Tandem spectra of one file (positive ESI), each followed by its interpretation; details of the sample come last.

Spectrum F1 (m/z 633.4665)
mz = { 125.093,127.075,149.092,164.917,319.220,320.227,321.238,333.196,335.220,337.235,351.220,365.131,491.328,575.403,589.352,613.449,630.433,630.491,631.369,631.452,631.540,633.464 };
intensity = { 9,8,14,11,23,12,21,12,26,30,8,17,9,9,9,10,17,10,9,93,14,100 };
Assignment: By mass alone: 149.092 C5H13N2O3+, 127.075 C7H11O2+. Ranked ion formulas (unconfirmed): C33H65N2O9+ 0.09. Retention time: 8.9 min.

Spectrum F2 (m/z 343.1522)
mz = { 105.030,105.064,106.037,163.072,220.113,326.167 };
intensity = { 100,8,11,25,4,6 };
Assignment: Ion formula C20H23O5+; adduct and structure open. This scan alone may not settle the call. Much of the strong signal is not assigned to this ion. Retention time: 8.9 min.

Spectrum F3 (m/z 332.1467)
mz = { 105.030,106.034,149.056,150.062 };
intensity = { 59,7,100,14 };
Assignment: Tentative composition C18H22NO5+. This scan alone may not settle the call. Much of the strong signal is not assigned to this ion. Retention time: 8.9 min.

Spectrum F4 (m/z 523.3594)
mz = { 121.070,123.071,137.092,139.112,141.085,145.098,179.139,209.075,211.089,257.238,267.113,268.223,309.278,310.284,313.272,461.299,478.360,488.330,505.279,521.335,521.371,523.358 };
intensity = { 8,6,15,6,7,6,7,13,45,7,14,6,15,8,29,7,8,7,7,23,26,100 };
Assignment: Tentative composition C28H52NaO7+. This scan alone may not settle the call. Retention time: 9.0 min.

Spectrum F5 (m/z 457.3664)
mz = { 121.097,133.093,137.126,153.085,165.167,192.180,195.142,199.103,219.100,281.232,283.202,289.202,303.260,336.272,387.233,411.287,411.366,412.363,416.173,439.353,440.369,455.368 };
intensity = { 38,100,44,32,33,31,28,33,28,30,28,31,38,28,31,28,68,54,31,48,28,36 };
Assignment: Ion formula C30H49O3+; adduct and structure open. Much of the strong signal is not assigned to this ion. Retention time: 9.5 min.

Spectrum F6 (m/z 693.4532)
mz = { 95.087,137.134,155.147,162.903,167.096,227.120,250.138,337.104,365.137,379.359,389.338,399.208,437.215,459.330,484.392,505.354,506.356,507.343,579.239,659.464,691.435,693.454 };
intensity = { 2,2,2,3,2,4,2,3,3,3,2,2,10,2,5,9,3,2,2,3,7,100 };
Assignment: Tentative composition C37H66NaO10+. This ion alone may not settle the call. Retention time: 9.5 min.

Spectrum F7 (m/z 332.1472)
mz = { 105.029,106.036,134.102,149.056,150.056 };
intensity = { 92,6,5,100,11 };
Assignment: Not annotated. Retention time: 9.5 min.

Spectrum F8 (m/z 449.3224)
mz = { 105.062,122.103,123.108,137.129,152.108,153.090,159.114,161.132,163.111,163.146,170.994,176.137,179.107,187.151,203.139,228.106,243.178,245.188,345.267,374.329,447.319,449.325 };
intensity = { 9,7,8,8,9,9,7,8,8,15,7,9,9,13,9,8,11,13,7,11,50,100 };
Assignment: By mass alone: 163.111 C11H15O+, 161.132 C12H17+. Retention time: 9.6 min.

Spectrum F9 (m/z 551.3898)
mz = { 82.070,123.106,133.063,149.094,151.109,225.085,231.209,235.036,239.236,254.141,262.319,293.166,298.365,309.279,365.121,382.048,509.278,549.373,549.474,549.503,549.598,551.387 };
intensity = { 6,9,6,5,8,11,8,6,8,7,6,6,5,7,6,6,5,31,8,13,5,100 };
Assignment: Tentative composition C30H56NaO7+. This scan alone may not settle the call. Retention time: 9.7 min.

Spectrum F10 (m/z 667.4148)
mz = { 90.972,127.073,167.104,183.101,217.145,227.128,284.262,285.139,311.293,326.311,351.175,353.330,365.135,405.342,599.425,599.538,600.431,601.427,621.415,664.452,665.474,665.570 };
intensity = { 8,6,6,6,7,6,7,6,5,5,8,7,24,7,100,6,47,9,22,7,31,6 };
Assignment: Tentative composition C38H60NaO8+. This scan alone may not settle the call. Retention time: 9.7 min.

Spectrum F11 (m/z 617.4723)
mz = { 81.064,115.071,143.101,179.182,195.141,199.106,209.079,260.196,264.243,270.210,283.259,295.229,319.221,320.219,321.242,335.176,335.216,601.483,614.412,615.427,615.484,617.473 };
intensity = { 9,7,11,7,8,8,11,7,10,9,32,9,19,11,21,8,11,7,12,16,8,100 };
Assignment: Tentative composition C36H66NaO6+. This scan alone may not settle the call. Retention time: 9.7 min.

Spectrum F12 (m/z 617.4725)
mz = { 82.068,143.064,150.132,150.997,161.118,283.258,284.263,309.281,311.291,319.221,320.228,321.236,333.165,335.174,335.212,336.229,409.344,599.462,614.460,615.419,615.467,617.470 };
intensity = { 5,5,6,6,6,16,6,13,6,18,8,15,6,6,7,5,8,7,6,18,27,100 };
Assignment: Losses from the precursor: H2O to 599.462. Tentative composition C36H66NaO6+. This scan alone may not settle the call. Retention time: 9.8 min.

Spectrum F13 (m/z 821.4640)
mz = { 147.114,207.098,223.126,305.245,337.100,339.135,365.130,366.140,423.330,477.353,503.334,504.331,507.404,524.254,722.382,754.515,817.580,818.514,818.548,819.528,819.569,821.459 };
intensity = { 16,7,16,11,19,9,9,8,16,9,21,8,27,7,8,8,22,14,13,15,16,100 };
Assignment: Tentative composition C42H70NaO14+. Retention time: 9.9 min.

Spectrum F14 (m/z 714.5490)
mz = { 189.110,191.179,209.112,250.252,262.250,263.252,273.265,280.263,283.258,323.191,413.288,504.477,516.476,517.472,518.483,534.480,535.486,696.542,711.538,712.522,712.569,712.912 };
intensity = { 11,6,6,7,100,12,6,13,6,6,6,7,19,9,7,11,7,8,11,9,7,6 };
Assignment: Ion formula C40H76NO9+; adduct and structure open. Retention time: 10.0 min.

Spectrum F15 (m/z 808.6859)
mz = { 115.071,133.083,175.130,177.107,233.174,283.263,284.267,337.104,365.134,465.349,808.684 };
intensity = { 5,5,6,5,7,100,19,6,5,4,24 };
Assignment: [M+NH4]+ of C45H90O10; a weak lead is CCCCCCCCCCCCCCCC(=O)OCCOCCOCCOCCOCCOCCOCCOCCOCCCCCCCCCCCCC or something close to it. This scan alone may not settle the call. Retention time: 10.0 min.
Ranked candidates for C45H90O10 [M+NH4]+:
- CCCCCCCCCCCCCCCC(=O)OCCOCCOCCOCCOCCOCCOCCOCCOCCCCCCCCCCCCC: 70%
- something else: 30%

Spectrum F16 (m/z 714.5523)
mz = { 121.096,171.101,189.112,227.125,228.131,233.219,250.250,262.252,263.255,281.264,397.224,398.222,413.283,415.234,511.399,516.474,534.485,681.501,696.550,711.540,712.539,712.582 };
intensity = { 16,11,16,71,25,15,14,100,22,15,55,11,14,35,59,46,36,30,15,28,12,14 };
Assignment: Ion formula C40H76NO9+; adduct and structure open. This scan alone may not settle the call. Retention time: 10.0 min.

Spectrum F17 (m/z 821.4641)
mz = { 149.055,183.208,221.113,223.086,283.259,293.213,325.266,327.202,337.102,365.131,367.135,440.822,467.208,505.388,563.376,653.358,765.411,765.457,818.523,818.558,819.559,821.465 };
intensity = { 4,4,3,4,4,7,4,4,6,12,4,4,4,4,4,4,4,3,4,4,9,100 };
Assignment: Tentative composition C42H70NaO14+. This scan alone may not settle the call. Retention time: 10.0 min.

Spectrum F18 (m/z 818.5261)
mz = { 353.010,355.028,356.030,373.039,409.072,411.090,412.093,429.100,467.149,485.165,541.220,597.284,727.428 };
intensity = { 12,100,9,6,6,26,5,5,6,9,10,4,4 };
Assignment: Tentative composition C42H76NO14+. This ion alone may not settle the call. Retention time: 10.1 min.

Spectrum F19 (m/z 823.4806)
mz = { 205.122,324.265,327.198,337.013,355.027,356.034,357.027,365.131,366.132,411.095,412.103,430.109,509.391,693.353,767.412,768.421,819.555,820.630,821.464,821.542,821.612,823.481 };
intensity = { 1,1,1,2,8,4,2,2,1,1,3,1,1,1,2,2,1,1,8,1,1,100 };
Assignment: Tentative composition C42H72NaO14+. This scan alone may not settle the call. Retention time: 10.1 min.

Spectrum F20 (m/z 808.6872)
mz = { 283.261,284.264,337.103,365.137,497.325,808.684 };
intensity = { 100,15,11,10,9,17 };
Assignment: Tentative composition C45H94NO10+. This scan alone may not settle the call. Retention time: 10.2 min.

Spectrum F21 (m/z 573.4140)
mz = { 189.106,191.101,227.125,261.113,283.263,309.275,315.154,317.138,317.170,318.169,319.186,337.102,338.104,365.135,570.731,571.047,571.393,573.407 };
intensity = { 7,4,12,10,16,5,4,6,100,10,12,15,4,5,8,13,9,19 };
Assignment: Tentative composition C35H57O6+. Much of the strong signal is not assigned to this ion. Retention time: 10.2 min.

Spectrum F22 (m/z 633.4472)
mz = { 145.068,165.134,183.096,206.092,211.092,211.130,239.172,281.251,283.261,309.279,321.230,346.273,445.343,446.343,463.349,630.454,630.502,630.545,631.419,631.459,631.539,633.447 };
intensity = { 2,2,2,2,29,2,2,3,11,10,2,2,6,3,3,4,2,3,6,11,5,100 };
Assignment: Tentative composition C39H62NaO5+. This ion alone may not settle the call. Retention time: 10.2 min.

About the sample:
Organism or sample type: Homo sapiens
Instrument: maXis
Study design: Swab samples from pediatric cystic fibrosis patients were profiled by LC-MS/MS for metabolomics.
Clinical group: pediatric cystic fibrosis
Method: maXis LC-MS/MS
Project: Pediatric CF samples
Tags: Cystic fibrosis, pediatric
